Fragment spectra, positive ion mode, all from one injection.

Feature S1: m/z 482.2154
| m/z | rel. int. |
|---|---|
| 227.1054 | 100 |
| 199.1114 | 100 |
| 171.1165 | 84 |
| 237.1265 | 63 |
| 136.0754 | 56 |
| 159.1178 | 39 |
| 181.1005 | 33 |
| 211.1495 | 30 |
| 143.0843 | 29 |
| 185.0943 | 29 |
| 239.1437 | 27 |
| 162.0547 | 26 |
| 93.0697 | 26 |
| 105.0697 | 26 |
Ion formula C27H32NO7+; adduct and structure open. It comes off at 322 s.
Annotated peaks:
m/z 93.0697 C7H9+
m/z 105.0697 C8H9+
m/z 136.0754 C8H10NO+
m/z 162.0547 C9H8NO2+
m/z 171.1165 C13H15+
m/z 181.1005 C14H13+
m/z 199.1114 C14H15O+
m/z 237.1265 C17H17O+
m/z 239.1437 C17H19O+

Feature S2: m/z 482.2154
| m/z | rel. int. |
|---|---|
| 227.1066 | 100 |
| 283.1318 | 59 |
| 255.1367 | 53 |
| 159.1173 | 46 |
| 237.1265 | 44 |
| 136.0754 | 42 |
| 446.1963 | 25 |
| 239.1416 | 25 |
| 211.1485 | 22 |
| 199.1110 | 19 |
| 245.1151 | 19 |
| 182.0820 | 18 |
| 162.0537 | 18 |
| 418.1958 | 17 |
C27H32NO7+; most likely C27H31NO7 as [M+H]+. No structure assigned. Likely class: Carboxylic acids and derivatives. It comes off at 322 s.
Annotated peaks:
m/z 136.0754 C8H10NO+
m/z 159.1173 C12H15+
m/z 182.0820 C9H12NO3+
m/z 199.1110 C14H15O+
m/z 211.1485 C16H19+
m/z 227.1066 C15H15O2+
m/z 237.1265 C17H17O+
m/z 283.1318 C18H19O3+
m/z 446.1963 C27H28NO5+ (loss of 2 H2O)

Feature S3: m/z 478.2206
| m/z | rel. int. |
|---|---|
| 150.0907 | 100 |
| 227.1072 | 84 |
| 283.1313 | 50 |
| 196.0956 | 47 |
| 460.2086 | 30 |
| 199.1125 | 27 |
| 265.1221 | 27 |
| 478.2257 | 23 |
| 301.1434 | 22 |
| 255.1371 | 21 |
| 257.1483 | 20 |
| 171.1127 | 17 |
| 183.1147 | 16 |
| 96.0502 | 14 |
Ion formula probably C28H32NO6+. It comes off at 322 s.
Annotated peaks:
m/z 150.0907 C9H12NO+
m/z 199.1125 C14H15O+
m/z 227.1072 C15H15O2+
m/z 255.1371 C17H19O2+
m/z 265.1221 C18H17O2+
m/z 301.1434 C18H21O4+
m/z 478.2257 C28H32NO6+ (precursor)

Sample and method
Organism: Penicillium atrosanguineum
Mass spectrometer: 6545 Q-TOF LC/MS
Preparation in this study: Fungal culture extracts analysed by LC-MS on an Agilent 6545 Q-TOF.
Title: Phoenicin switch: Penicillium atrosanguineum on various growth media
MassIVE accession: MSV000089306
